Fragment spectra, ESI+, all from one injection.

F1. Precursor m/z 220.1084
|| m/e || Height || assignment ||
|| 58.066 || 78 || C3H8N+ ||
|| 86.097 || 123 ||  ||
|| 87.044 || 47 || C4H7O2+ ||
|| 90.977 || 102 ||  ||
|| 93.070 || 118 || C7H9+ ||
|| 102.092 || 101 ||  ||
|| 110.072 || 55 || C5H8N3+ ||
|| 111.081 || 89 || C7H11O+ ||
|| 123.117 || 105 ||  ||
|| 125.060 || 62 || C7H9O2+ (C4H5N3 lost) ||
|| 134.072 || 111 || C7H8N3+ (C4H6O2 lost) ||
|| 139.076 || 805 || C8H11O2+ (C3H3N3 lost) ||
|| 140.079 || 93 ||  ||
|| 160.051 || 47 || C8H6N3O+ (C3H8O lost) ||
|| 160.076 || 235 || C10H10NO+ (CH4N2O lost) ||
|| 167.071 || 754 ||  ||
|| 168.074 || 50 ||  ||
|| 185.081 || 87 ||  ||
|| 202.073 || 50 ||  ||
|| 202.098 || 742 || C11H12N3O+ (H2O lost) ||
|| 203.101 || 90 ||  ||
|| 220.108 || 999 || precursor ||
What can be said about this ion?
Best ion formula, uncertain: C11H14N3O2+. The call may need more than this one scan. tR 2.0 min.
Chance of each structure for C11H13N3O2 [M+H]+: 4-(1H-benzimidazol-2-ylamino)butanoic acid, O=C(O)CCCNc1nc2ccccc2[nH]1: 0.45 | none of these: 0.55

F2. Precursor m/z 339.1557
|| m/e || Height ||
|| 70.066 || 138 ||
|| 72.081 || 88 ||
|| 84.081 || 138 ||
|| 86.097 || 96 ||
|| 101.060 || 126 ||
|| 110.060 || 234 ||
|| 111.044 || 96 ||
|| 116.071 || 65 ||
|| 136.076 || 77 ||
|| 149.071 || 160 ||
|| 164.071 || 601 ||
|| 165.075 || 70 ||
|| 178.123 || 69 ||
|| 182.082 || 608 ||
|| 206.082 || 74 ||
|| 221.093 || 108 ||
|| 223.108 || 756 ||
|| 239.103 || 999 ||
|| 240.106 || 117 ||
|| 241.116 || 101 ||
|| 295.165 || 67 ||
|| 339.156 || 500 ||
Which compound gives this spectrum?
Candidate ion formulas, none certain: C16H23N2O6+ (86% of fragment height). The first would be C16H22N2O6 as [M+H]+. Assuming C16H23N2O6+: peaks explained: 239.103 C11H15N2O4+, 223.108 C11H15N2O3+, 221.093 C11H13N2O3+, 206.082 C11H12NO3+, 182.082 C9H12NO3+, 178.123 C11H16NO+, 164.071 C9H10NO2+, 149.071 C8H9N2O+, 136.076 C8H10NO+, 116.071 C5H10NO2+, 111.044 C6H7O2+, 110.060 C6H8NO+, 101.060 C5H9O2+, 86.097 C5H12N+, 84.081 C5H10N+, 72.081 C4H10N+, 70.066 C4H8N+. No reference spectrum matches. tR 2.0 min.

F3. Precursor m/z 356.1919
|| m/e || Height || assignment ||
|| 70.066 || 938 ||  ||
|| 72.081 || 291 ||  ||
|| 84.081 || 360 ||  ||
|| 86.097 || 851 ||  ||
|| 87.044 || 131 || C4H7O2+ ||
|| 103.039 || 744 || C4H7O3+ ||
|| 103.076 || 192 || C5H11O2+ ||
|| 110.072 || 591 ||  ||
|| 116.071 || 999 ||  ||
|| 129.103 || 285 ||  ||
|| 130.087 || 151 ||  ||
|| 133.086 || 158 || C6H13O3+ ||
|| 156.077 || 342 ||  ||
|| 194.118 || 154 || C11H16NO2+ ||
|| 197.129 || 226 ||  ||
|| 214.156 || 142 ||  ||
|| 215.139 || 351 ||  ||
|| 222.113 || 243 || C12H16NO3+ ||
|| 243.135 || 137 ||  ||
|| 265.129 || 352 || C11H21O7+ (C3H9NO2 lost) ||
|| 310.213 || 274 ||  ||
|| 311.133 || 177 || C12H23O9+ (C2H7N lost) ||
Which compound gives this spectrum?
Best ion formula, uncertain: C14H30NO9+. The call may need more than this one scan. tR 2.1 min.

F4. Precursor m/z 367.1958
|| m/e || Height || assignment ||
|| 55.055 || 150 || C4H7+ ||
|| 70.065 || 298 || C4H8N+ ||
|| 72.081 || 135 || C4H10N+ ||
|| 84.044 || 62 || C4H6NO+ ||
|| 84.081 || 311 || C5H10N+ ||
|| 86.097 || 272 || C5H12N+ ||
|| 101.060 || 176 || C5H9O2+ ||
|| 110.071 || 67 || C5H8N3+ ||
|| 120.081 || 211 || C8H10N+ ||
|| 129.102 || 139 || C6H13N2O+ ||
|| 136.076 || 103 || C8H10NO+ ||
|| 155.043 || 403 || C4H8N2NaO3+ ||
|| 232.133 || 127 || C14H18NO2+ ||
|| 238.757 || 59 ||  ||
|| 250.144 || 90 || C14H20NO3+ ||
|| 254.111 || 413 || C9H17N3NaO4+ ||
|| 268.127 || 505 || C10H19N3NaO4+ (C5H9NO lost) ||
|| 268.154 || 318 || C14H22NO4+ (CH6N3NaO lost) ||
|| 281.150 || 98 || C14H21N2O4+ (CH7N2NaO lost) ||
|| 306.169 || 63 ||  ||
|| 337.187 || 64 ||  ||
|| 367.196 || 999 || precursor ||
What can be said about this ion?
Best ion formula, uncertain: C15H28N4NaO5+. tR 2.2 min.

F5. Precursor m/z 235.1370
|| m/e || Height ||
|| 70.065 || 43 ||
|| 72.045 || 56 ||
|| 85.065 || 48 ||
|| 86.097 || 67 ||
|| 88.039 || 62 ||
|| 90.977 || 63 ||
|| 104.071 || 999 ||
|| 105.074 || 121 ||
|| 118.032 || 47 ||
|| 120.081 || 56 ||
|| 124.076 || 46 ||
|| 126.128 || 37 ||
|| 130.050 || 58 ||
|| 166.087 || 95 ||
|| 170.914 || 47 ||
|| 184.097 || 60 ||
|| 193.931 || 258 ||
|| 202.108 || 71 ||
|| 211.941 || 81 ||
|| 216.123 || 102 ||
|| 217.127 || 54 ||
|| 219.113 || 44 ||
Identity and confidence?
[M+H]+ of C10H19NO5; best candidate, uncertain: Methyl pantothenate, COC(=O)CCNC(=O)C(O)C(C)(C)CO. The selected precursor is its M+1 isotope peak. tR 1.9 min.

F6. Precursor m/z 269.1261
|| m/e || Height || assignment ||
|| 70.066 || 225 || C4H8N+ ||
|| 72.081 || 216 || C4H10N+ ||
|| 84.081 || 201 || C5H10N+ ||
|| 91.888 || 175 ||  ||
|| 100.076 || 972 || C5H10NO+ ||
|| 101.060 || 329 || C5H9O2+ ||
|| 134.097 || 200 || C9H12N+ ||
|| 159.957 || 163 ||  ||
|| 182.058 || 770 || C10H9NNaO+ (C4H9NO lost) ||
|| 189.046 || 192 ||  ||
|| 210.053 || 999 || C11H9NNaO2+ (C3H9N lost) ||
|| 211.182 || 414 ||  ||
|| 212.056 || 193 ||  ||
|| 243.080 || 445 ||  ||
|| 269.125 || 304 || precursor ||
What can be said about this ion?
Best ion formula, uncertain: C14H18N2NaO2+. Another ion of the same compound would help confirm this. tR 1.6 min.

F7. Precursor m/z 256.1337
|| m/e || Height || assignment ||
|| 55.055 || 96 || C4H7+ ||
|| 84.081 || 119 || C5H10N+ ||
|| 85.065 || 103 || C5H9O+ ||
|| 86.097 || 173 || C5H12N+ ||
|| 98.060 || 97 || C5H8NO+ ||
|| 101.060 || 136 || C5H9O2+ ||
|| 112.076 || 122 || C6H10NO+ ||
|| 113.964 || 238 ||  ||
|| 131.975 || 81 ||  ||
|| 138.056 || 90 || C7H8NO2+ ||
|| 140.071 || 125 || C7H10NO2+ ||
|| 156.081 || 514 || C11H10N+ ||
|| 157.084 || 80 ||  ||
|| 166.123 || 100 ||  ||
|| 192.102 || 79 || C11H14NO2+ (C5H4 lost) ||
|| 194.118 || 162 ||  ||
|| 212.129 || 318 ||  ||
|| 213.132 || 86 ||  ||
|| 223.060 || 100 ||  ||
|| 238.107 || 181 ||  ||
|| 240.124 || 84 ||  ||
|| 256.133 || 999 || precursor ||
What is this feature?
Ion C16H18NO2+, likely [M]+ of C16H18NO2; structure open. tR 2.5 min.
Chance of each structure for C16H18NO2 [M]+: O=C(O)CCCC[n+]1ccc(-c2ccccc2)cc1 (in silico): 0.18 | none of these: 0.82

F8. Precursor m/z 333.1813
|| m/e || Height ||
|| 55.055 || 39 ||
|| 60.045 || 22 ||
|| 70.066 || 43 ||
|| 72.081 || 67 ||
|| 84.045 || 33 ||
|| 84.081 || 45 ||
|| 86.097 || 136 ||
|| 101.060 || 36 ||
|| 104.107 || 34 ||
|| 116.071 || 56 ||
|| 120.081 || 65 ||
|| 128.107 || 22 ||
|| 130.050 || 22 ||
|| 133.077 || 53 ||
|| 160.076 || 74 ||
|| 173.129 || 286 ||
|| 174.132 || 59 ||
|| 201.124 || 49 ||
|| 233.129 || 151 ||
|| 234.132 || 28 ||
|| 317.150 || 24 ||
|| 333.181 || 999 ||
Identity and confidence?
Candidate ion formulas, none certain: C18H25N2O4+ (91% of fragment height). The first would be C18H24N2O4 as [M+H]+. Assuming C18H25N2O4+: peaks explained: 317.150 C17H21N2O4+, 233.129 C13H17N2O2+, 201.124 C9H17N2O3+, 173.129 C8H17N2O2+, 160.076 C10H10NO+, 133.077 C8H9N2+, 130.050 C5H8NO3+, 128.107 C7H14NO+, 120.081 C8H10N+, 116.071 C5H10NO2+, 104.107 C5H14NO+, 101.060 C5H9O2+, 86.097 C5H12N+, 84.081 C5H10N+, 84.045 C4H6NO+, 72.081 C4H10N+, 70.066 C4H8N+, 60.045 C2H6NO+, 55.055 C4H7+. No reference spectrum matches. tR 2.5 min.

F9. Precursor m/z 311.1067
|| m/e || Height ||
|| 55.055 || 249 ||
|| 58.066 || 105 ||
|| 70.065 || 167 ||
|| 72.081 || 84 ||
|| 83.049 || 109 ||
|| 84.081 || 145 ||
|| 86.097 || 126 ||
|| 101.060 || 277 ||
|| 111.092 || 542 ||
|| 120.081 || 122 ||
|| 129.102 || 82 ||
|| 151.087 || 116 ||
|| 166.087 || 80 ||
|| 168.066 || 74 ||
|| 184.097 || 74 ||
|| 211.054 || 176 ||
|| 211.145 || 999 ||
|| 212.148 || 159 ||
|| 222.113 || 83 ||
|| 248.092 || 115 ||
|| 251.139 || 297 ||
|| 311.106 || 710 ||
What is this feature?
By mass alone: 168.066 C8H10NO3+, 151.087 C8H11N2O+, 129.102 C6H13N2O+, 120.081 C8H10N+, 111.092 C6H11N2+, 101.060 C5H9O2+, 86.097 C5H12N+, 84.081 C5H10N+, 83.049 C5H7O+, 72.081 C4H10N+, 70.065 C4H8N+, 58.066 C3H8N+, 55.055 C4H7+. Often a marker: 70.065 (proline immonium); isomers are possible. Candidate ion formulas, none certain: C14H19N2O4S+ (95% of fragment height). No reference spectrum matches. tR 2.3 min.

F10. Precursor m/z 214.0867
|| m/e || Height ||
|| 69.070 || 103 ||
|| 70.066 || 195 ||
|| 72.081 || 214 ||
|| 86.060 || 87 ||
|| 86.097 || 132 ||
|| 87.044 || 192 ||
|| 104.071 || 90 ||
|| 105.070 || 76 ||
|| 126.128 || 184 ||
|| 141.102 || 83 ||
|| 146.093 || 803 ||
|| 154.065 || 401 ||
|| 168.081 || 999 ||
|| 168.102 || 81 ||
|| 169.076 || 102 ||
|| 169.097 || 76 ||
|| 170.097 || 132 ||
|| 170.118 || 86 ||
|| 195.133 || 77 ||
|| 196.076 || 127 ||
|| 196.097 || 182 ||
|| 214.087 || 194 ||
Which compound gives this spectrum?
Composition C13H12NO2+; not identified further. A better scan would help confirm this. tR 2.1 min.

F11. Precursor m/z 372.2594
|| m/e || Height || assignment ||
|| 70.065 || 37 ||  ||
|| 72.081 || 47 ||  ||
|| 84.045 || 13 ||  ||
|| 84.081 || 29 ||  ||
|| 86.097 || 61 ||  ||
|| 87.044 || 23 ||  ||
|| 89.060 || 999 || C4H9O2+ ||
|| 90.063 || 36 ||  ||
|| 101.060 || 13 ||  ||
|| 129.103 || 22 ||  ||
|| 133.086 || 859 || C6H13O3+ ||
|| 134.090 || 67 ||  ||
|| 177.113 || 194 || C8H17O4+ ||
|| 178.116 || 13 ||  ||
|| 221.138 || 34 ||  ||
|| 239.149 || 45 || C10H23O6+ ||
|| 274.119 || 208 ||  ||
|| 283.175 || 52 || C12H27O7+ (C4H11NO lost) ||
|| 327.202 || 629 || C14H31O8+ (C2H7N lost) ||
|| 328.205 || 112 ||  ||
|| 329.206 || 14 ||  ||
|| 372.259 || 80 || precursor ||
What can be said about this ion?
Ion C16H38NO8+, likely [M+NH4]+ of C16H34O8; structure open. Likely class: Organooxygen compounds. tR 2.2 min.
Chance of each structure for C16H34O8 [M+NH4]+: CCOCCOCCOCCOCCOCCOCCOCCO: 0.30 | CCC(O)COCCOCCOCCOCCOCCOCCO: 0.05 | none of these: 0.65

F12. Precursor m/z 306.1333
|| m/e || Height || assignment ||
|| 55.055 || 117 || C4H7+ ||
|| 62.007 || 25 ||  ||
|| 70.065 || 44 || C4H8N+ ||
|| 83.049 || 41 || C5H7O+ ||
|| 84.081 || 34 || C5H10N+ ||
|| 86.097 || 52 || C5H12N+ ||
|| 101.060 || 173 || C5H9O2+ ||
|| 122.024 || 39 || C6H4NO2+ ||
|| 130.087 || 27 || C6H12NO2+ ||
|| 134.983 || 27 ||  ||
|| 164.199 || 27 ||  ||
|| 188.071 || 398 || C11H10NO2+ ||
|| 189.074 || 61 ||  ||
|| 198.874 || 30 ||  ||
|| 206.082 || 259 || C11H12NO3+ ||
|| 207.113 || 58 ||  ||
|| 264.873 || 80 ||  ||
|| 277.106 || 33 ||  ||
|| 288.122 || 51 ||  ||
|| 306.134 || 999 || precursor ||
What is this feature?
Best ion formula, uncertain: C16H20NO5+. tR 1.6 min.

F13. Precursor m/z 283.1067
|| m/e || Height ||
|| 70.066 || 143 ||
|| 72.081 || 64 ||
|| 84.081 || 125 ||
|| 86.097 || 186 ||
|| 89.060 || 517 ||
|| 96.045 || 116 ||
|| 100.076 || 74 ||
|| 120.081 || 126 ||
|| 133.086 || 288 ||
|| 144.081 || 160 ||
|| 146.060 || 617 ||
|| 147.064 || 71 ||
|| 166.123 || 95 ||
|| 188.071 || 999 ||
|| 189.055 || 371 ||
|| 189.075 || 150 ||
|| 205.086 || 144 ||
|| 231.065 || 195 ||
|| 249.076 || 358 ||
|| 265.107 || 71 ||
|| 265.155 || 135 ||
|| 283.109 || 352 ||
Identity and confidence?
By mass alone: 144.081 C10H10N+, 133.086 C6H13O3+, 120.081 C8H10N+, 100.076 C5H10NO+, 96.045 C5H6NO+, 89.060 C4H9O2+, 86.097 C5H12N+, 84.081 C5H10N+, 72.081 C4H10N+, 70.066 C4H8N+. Often a marker: 133.086 (polyethylene glycol unit), 89.060 (polyethylene glycol unit), 86.097 (leucine or isoleucine immonium); isomers are possible. No formula scored well. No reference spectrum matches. tR 2.4 min.

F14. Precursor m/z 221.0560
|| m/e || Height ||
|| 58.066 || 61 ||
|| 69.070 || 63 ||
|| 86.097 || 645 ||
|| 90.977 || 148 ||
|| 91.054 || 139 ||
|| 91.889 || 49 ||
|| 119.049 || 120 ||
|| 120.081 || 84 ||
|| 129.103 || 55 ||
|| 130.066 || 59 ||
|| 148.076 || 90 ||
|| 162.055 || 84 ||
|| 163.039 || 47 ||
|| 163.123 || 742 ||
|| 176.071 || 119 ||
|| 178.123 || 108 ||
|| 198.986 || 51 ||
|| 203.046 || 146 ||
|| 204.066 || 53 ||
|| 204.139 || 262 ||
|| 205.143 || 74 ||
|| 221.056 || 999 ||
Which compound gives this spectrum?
Mass differences fit H2O to 203.046. By mass alone: 91.054 C7H7+, 69.070 C5H9+. Often a marker: 91.054 (benzyl or tropylium); isomers are possible. No formula scored well. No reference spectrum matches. tR 1.9 min.

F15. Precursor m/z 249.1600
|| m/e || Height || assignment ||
|| 72.081 || 31 || C4H10N+ ||
|| 86.097 || 102 || C5H12N+ ||
|| 89.042 || 44 ||  ||
|| 91.888 || 18 ||  ||
|| 98.060 || 22 || C5H8NO+ ||
|| 101.060 || 20 || C5H9O2+ ||
|| 106.086 || 156 || C4H12NO2+ ||
|| 114.055 || 19 || C5H8NO2+ ||
|| 120.081 || 18 || C8H10N+ ||
|| 123.081 || 19 || C8H11O+ ||
|| 126.128 || 51 || C8H16N+ ||
|| 142.050 || 43 ||  ||
|| 151.076 || 68 || C9H11O2+ (C5H10N2 lost) ||
|| 151.123 || 23 || C9H15N2+ (C5H6O2 lost) ||
|| 179.071 || 50 ||  ||
|| 189.055 || 24 ||  ||
|| 197.082 || 29 ||  ||
|| 215.092 || 78 ||  ||
|| 226.924 || 22 ||  ||
|| 232.097 || 21 ||  ||
|| 234.059 || 23 ||  ||
|| 249.160 || 999 || precursor ||
Identity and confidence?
Best ion formula, uncertain: C14H21N2O2+. tR 2.3 min.

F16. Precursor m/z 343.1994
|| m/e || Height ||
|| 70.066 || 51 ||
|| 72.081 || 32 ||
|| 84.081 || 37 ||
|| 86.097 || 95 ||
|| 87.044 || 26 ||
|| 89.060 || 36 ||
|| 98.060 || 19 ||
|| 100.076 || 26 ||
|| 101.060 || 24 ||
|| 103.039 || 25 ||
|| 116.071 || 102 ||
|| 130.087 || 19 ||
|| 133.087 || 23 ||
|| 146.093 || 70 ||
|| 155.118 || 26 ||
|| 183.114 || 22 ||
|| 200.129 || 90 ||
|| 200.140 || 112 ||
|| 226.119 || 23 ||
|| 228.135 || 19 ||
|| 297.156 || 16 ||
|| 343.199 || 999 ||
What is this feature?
By mass alone: 155.118 C8H15N2O+, 146.093 C5H12N3O2+, 133.087 C6H13O3+, 130.087 C6H12NO2+, 116.071 C5H10NO2+, 103.039 C4H7O3+, 101.060 C5H9O2+, 100.076 C5H10NO+, 98.060 C5H8NO+, 89.060 C4H9O2+, 87.044 C4H7O2+, 86.097 C5H12N+, 84.081 C5H10N+, 72.081 C4H10N+, 70.066 C4H8N+. Often a marker: 133.087 (polyethylene glycol unit), 89.060 (polyethylene glycol unit), 86.097 (leucine or isoleucine immonium); isomers are possible. No formula scored well. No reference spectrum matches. tR 1.9 min.

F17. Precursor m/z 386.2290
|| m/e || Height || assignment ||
|| 70.066 || 48 || C4H8N+ ||
|| 83.061 || 24 || C4H7N2+ ||
|| 86.097 || 22 || C5H12N+ ||
|| 95.061 || 89 || C5H7N2+ ||
|| 110.072 || 472 || C5H8N3+ ||
|| 111.075 || 26 ||  ||
|| 112.087 || 59 || C5H10N3+ ||
|| 156.077 || 189 || C6H10N3O2+ ||
|| 181.086 || 89 || C10H13O3+ ||
|| 182.090 || 35 ||  ||
|| 225.058 || 20 ||  ||
|| 229.155 || 23 || C11H21N2O3+ ||
|| 237.058 || 85 ||  ||
|| 238.061 || 52 ||  ||
|| 239.054 || 25 ||  ||
|| 297.156 || 46 ||  ||
|| 326.106 || 19 ||  ||
|| 327.109 || 17 ||  ||
|| 340.224 || 239 || C17H30N3O4+ (CH2O2 lost) ||
|| 341.227 || 56 ||  ||
|| 342.238 || 22 || C17H32N3O4+ (CO2 lost) ||
|| 386.229 || 999 || precursor ||
What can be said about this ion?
Best ion formula, uncertain: C18H32N3O6+. A better scan would help confirm this. tR 1.9 min.

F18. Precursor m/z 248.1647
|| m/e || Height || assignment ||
|| 55.055 || 41 || C4H7+ ||
|| 69.070 || 21 || C5H9+ ||
|| 70.065 || 35 || C4H8N+ ||
|| 71.049 || 26 || C4H7O+ ||
|| 83.049 || 34 || C5H7O+ ||
|| 84.081 || 24 || C5H10N+ ||
|| 86.096 || 22 || C5H12N+ ||
|| 101.060 || 71 || C5H9O2+ ||
|| 107.049 || 29 || C7H7O+ ||
|| 124.087 || 152 ||  ||
|| 125.091 || 23 ||  ||
|| 135.117 || 25 || C10H15+ ||
|| 148.112 || 284 || C10H14N+ ||
|| 149.116 || 32 ||  ||
|| 153.128 || 21 || C10H17O+ (C5H5NO lost) ||
|| 195.139 || 18 || C12H19O2+ (C3H3N lost) ||
|| 197.118 || 21 ||  ||
|| 202.087 || 111 ||  ||
|| 203.090 || 24 ||  ||
|| 224.928 || 28 ||  ||
|| 232.097 || 17 ||  ||
|| 248.165 || 999 || precursor ||
Best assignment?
Best ion formula, uncertain: C15H22NO2+. tR 2.5 min.

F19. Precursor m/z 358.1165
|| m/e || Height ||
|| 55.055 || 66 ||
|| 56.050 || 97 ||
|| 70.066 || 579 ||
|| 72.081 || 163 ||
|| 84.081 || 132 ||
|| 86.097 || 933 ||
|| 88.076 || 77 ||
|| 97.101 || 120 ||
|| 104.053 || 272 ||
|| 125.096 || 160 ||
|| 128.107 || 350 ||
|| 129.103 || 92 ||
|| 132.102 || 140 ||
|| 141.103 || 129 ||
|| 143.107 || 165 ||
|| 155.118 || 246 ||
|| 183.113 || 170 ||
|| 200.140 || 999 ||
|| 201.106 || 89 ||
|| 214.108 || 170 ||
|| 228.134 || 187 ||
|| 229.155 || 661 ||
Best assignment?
By mass alone: 155.118 C8H15N2O+, 143.107 C8H15O2+, 141.103 C7H13N2O+, 132.102 C6H14NO2+, 129.103 C6H13N2O+, 128.107 C7H14NO+, 125.096 C8H13O+, 97.101 C7H13+, 88.076 C4H10NO+, 86.097 C5H12N+, 84.081 C5H10N+, 72.081 C4H10N+, 70.066 C4H8N+, 56.050 C3H6N+, 55.055 C4H7+. Often a marker: 86.097 (leucine or isoleucine immonium), 70.066 (proline immonium); isomers are possible. Candidate ion formulas, none certain: C15H21ClN3O5+ (92% of fragment height). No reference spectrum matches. tR 2.5 min.

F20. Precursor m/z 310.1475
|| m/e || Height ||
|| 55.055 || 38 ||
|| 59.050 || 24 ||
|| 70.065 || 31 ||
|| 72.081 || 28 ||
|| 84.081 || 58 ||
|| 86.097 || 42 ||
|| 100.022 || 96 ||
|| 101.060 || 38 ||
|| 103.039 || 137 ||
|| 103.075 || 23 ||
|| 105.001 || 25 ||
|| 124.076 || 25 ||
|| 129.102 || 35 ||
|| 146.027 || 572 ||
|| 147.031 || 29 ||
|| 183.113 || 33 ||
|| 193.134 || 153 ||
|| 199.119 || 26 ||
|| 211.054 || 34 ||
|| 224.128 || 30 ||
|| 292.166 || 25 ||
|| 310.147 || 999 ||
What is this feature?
Candidate ion formulas, none certain: C16H24NO3S+ (69% of fragment height). The first would be C16H23NO3S as [M+H]+. Assuming C16H24NO3S+: peaks explained: 224.128 C12H18NO3+, 146.027 C5H8NO2S+, 124.076 C7H10NO+, 105.001 C3H5O2S+, 103.075 C5H11O2+, 103.039 C4H7O3+, 101.060 C5H9O2+, 100.022 C4H6NS+, 86.097 C5H12N+, 84.081 C5H10N+, 72.081 C4H10N+, 70.065 C4H8N+, 59.050 C3H7O+, 55.055 C4H7+. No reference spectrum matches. tR 2.1 min.

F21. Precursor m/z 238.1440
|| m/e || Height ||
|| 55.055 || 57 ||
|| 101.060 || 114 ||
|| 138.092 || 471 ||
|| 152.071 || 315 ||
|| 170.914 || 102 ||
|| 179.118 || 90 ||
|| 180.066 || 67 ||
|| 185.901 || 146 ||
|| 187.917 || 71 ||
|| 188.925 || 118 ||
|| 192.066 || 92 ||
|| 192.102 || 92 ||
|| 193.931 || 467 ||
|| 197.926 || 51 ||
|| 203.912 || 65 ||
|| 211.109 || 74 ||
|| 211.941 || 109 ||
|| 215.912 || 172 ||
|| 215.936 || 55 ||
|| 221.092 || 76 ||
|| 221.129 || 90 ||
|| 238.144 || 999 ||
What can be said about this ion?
Best ion formula, uncertain: C13H20NO3+. A better scan would help confirm this. tR 1.6 min.

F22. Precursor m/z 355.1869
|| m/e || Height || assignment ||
|| 55.055 || 61 || C4H7+ ||
|| 70.065 || 52 || C4H8N+ ||
|| 73.990 || 26 ||  ||
|| 101.060 || 32 || C5H9O2+ ||
|| 110.071 || 37 ||  ||
|| 122.164 || 31 ||  ||
|| 151.044 || 26 ||  ||
|| 187.108 || 30 || C8H15N2O3+ ||
|| 191.119 || 126 || C11H15N2O+ ||
|| 218.868 || 24 ||  ||
|| 237.124 || 367 || C12H17N2O3+ ||
|| 238.127 || 34 ||  ||
|| 245.182 || 27 ||  ||
|| 253.811 || 27 ||  ||
|| 255.135 || 36 || C12H19N2O4+ ||
|| 289.360 || 29 ||  ||
|| 309.181 || 124 || C16H25N2O4+ (CH2O2 lost) ||
|| 309.742 || 28 ||  ||
|| 310.213 || 26 ||  ||
|| 319.189 || 28 ||  ||
|| 334.172 || 29 ||  ||
|| 355.187 || 999 || precursor ||
Best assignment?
Best ion formula, uncertain: C17H27N2O6+. A better scan would help confirm this. tR 1.7 min.
Chance of each structure for C17H26N2O6 [M+H]+: CC(=O)N1CCCC1C(=O)OCCCOC(=O)C1CCCN1C(C)=O: 0.08 | CC(C)CC1C(=O)N2CCCC2C2(O)OC(C(=O)O)(C(C)C)C(=O)N12: 0.04 | none of these: 0.88

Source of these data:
Organism: Homo sapiens
Mass spectrometer: Q Exactive
Preparation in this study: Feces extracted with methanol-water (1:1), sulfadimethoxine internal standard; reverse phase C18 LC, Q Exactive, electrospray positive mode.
Treatment: vegan diet
Material form: aqueous
Material: feces
Method: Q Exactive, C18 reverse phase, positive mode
Extract: methanol-water (1:1)
Title: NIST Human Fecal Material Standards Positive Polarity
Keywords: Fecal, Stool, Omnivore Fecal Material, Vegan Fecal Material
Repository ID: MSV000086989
